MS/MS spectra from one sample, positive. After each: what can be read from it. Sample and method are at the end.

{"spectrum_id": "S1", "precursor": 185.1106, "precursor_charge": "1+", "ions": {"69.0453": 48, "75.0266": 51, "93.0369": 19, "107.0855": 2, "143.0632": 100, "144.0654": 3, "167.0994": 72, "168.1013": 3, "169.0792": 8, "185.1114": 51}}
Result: Neutral losses: H2O to 167.0994, C3H6 to 143.0632. Fragments with one fitting formula: 69.0453 C3H5N2+. Retention 13.9 min.

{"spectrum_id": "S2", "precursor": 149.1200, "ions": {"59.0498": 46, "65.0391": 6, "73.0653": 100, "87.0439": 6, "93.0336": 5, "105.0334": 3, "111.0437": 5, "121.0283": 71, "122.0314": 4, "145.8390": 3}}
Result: Not annotated. Retention 13.9 min.

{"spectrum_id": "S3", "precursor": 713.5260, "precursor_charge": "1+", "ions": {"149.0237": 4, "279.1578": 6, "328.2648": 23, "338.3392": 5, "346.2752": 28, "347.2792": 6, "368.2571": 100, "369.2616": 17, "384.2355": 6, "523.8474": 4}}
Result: Tentative formulas, best first: C39H73N2O9+ (79% of fragment height). Retention 13.9 min.

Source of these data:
Organisms in the study include: Bacteria, Fungi
Acquired on: Q Exactive Plus
Material: building material coupon swab
Setting: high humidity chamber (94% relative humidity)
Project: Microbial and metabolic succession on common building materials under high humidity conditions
